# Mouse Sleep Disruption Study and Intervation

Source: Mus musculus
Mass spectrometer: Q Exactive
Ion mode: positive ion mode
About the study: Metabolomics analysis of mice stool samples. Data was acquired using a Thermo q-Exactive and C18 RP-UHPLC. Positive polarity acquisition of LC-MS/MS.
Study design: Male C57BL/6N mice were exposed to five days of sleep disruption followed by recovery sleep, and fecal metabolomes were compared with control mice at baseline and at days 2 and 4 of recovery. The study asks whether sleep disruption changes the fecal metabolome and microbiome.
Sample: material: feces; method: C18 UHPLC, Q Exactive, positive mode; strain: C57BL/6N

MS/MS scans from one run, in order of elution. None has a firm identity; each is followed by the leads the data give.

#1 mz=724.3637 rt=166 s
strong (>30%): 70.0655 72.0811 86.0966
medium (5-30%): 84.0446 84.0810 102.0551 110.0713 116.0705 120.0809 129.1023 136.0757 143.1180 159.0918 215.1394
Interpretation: By mass alone: 159.0918 C10H11N2+, 116.0705 C5H10NO2+, 110.0713 C5H8N3+, 102.0551 C4H8NO2+, 86.0966 C5H12N+, 84.0810 C5H10N+, 84.0446 C4H6NO+, 72.0811 C4H10N+, 70.0655 C4H8N+. Possible markers: 86.0966 (leucine or isoleucine immonium), 84.0810 (lysine or pipecolate immonium), 70.0655 (proline immonium).

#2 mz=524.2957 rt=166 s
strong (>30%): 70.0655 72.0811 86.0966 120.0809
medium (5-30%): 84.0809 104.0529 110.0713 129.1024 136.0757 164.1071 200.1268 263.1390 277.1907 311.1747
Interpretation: Candidate ion formulas, none certain: C26H42N3O8+, score 0.17. By mass alone: 86.0966 C5H12N+, 84.0809 C5H10N+, 72.0811 C4H10N+, 70.0655 C4H8N+. Possible markers: 86.0966 (leucine or isoleucine immonium), 70.0655 (proline immonium).

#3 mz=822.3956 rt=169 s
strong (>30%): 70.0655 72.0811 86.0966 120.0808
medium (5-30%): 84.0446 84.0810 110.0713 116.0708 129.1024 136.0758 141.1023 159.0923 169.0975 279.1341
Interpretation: By mass alone: 116.0708 C5H10NO2+, 86.0966 C5H12N+, 84.0810 C5H10N+, 84.0446 C4H6NO+, 72.0811 C4H10N+, 70.0655 C4H8N+. Possible markers: 86.0966 (leucine or isoleucine immonium), 84.0810 (lysine or pipecolate immonium), 84.0446 (glutamate or glutamine fragment).

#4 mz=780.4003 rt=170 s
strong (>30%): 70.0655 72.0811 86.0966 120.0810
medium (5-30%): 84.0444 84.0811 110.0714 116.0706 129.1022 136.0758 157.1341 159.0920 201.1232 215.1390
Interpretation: By mass alone: 159.0920 C10H11N2+, 157.1341 C8H17N2O+, 116.0706 C5H10NO2+, 86.0966 C5H12N+, 84.0811 C5H10N+, 84.0444 C4H6NO+, 72.0811 C4H10N+, 70.0655 C4H8N+. Possible markers: 86.0966 (leucine or isoleucine immonium), 84.0811 (lysine or pipecolate immonium), 70.0655 (proline immonium).

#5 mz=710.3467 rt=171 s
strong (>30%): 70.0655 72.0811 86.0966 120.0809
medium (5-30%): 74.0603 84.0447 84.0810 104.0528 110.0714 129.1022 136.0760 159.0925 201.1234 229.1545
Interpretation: By mass alone: 136.0760 C8H10NO+, 86.0966 C5H12N+, 84.0810 C5H10N+, 84.0447 C4H6NO+, 74.0603 C3H8NO+, 72.0811 C4H10N+, 70.0655 C4H8N+. Possible markers: 136.0760 (tyrosine immonium), 86.0966 (leucine or isoleucine immonium), 84.0810 (lysine or pipecolate immonium).

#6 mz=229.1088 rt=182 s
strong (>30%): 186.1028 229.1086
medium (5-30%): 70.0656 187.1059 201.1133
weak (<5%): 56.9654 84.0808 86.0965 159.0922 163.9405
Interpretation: Ion formula probably C12H13N4O+.
Assigned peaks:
m/z 229.1086 C12H13N4O+ (precursor)
m/z 201.1133 C11H13N4+
m/z 186.1028 C11H12N3+
m/z 159.0922 C10H11N2+
m/z 70.0656 C4H8N+
Candidates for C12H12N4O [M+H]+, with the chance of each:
0.39 CC1(C)CC2(C)OC(=N)C1(C#N)C2(C#N)C#N
0.61 something else

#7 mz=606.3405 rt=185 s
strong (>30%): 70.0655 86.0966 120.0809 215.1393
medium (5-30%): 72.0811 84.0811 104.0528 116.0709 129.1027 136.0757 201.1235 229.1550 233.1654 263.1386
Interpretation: By mass alone: 116.0709 C5H10NO2+, 86.0966 C5H12N+, 84.0811 C5H10N+, 72.0811 C4H10N+, 70.0655 C4H8N+. Possible markers: 86.0966 (leucine or isoleucine immonium), 70.0655 (proline immonium).

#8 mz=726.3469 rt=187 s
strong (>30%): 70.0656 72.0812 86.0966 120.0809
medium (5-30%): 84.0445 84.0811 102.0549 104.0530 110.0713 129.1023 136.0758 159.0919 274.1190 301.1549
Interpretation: By mass alone: 159.0919 C10H11N2+, 102.0549 C4H8NO2+, 86.0966 C5H12N+, 84.0811 C5H10N+, 84.0445 C4H6NO+, 72.0812 C4H10N+, 70.0656 C4H8N+. Possible markers: 159.0919 (tryptophan immonium), 86.0966 (leucine or isoleucine immonium), 84.0811 (lysine or pipecolate immonium).

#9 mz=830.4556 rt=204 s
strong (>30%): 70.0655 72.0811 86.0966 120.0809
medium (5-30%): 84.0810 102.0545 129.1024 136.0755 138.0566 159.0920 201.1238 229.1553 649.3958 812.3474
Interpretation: By mass alone: 159.0920 C10H11N2+, 102.0545 C4H8NO2+, 86.0966 C5H12N+, 84.0810 C5H10N+, 72.0811 C4H10N+, 70.0655 C4H8N+. Possible markers: 86.0966 (leucine or isoleucine immonium), 84.0810 (lysine or pipecolate immonium), 70.0655 (proline immonium).

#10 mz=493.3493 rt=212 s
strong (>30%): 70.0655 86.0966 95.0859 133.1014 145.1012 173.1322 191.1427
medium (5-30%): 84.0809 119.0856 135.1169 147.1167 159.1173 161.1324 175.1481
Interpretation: Candidate ion formulas, none certain: C24H49N2O8+, score 0.36. By mass alone: 173.1322 C13H17+, 161.1324 C12H17+, 159.1173 C12H15+, 147.1167 C11H15+, 145.1012 C11H13+, 135.1169 C10H15+, 133.1014 C10H13+, 119.0856 C9H11+, 95.0859 C7H11+, 86.0966 C5H12N+, 84.0809 C5H10N+, 70.0655 C4H8N+. Possible markers: 86.0966 (leucine or isoleucine immonium), 84.0809 (lysine or pipecolate immonium), 70.0655 (proline immonium).

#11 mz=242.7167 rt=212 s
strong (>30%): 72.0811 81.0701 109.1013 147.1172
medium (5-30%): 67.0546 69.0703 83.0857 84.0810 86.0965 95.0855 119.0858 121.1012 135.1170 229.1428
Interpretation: Unknown.

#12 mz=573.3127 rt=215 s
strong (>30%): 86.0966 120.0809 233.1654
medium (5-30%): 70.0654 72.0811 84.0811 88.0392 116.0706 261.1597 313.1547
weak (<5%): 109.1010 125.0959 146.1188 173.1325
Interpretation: By mass alone: 116.0706 C5H10NO2+, 88.0392 C3H6NO2+, 86.0966 C5H12N+, 84.0811 C5H10N+, 72.0811 C4H10N+, 70.0654 C4H8N+. Possible markers: 86.0966 (leucine or isoleucine immonium), 84.0811 (lysine or pipecolate immonium), 70.0654 (proline immonium).

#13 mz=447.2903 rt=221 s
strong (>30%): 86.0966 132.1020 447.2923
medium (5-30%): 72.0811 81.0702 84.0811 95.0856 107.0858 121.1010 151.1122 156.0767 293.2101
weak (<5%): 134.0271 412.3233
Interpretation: By mass alone: 156.0767 C6H10N3O2+, 151.1122 C10H15O+, 121.1010 C9H13+, 107.0858 C8H11+, 95.0856 C7H11+, 86.0966 C5H12N+, 84.0811 C5H10N+, 81.0702 C6H9+, 72.0811 C4H10N+. Possible markers: 86.0966 (leucine or isoleucine immonium).

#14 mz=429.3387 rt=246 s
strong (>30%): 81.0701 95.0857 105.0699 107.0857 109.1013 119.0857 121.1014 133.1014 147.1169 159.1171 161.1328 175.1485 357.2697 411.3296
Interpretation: Neutral losses: H2O to 411.3296. By mass alone: 161.1328 C12H17+, 159.1171 C12H15+, 147.1169 C11H15+, 133.1014 C10H13+, 121.1014 C9H13+, 119.0857 C9H11+, 109.1013 C8H13+, 107.0857 C8H11+, 105.0699 C8H9+, 95.0857 C7H11+, 81.0701 C6H9+.

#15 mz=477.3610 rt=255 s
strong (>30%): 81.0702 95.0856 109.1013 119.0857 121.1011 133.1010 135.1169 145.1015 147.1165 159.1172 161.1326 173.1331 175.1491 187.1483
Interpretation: Candidate ion formulas, none certain: C28H50N2O2P+, score 0.45. By mass alone: 173.1331 C13H17+, 161.1326 C12H17+, 159.1172 C12H15+, 147.1165 C11H15+, 145.1015 C11H13+, 135.1169 C10H15+, 133.1010 C10H13+, 121.1011 C9H13+, 119.0857 C9H11+, 109.1013 C8H13+, 95.0856 C7H11+, 81.0702 C6H9+.
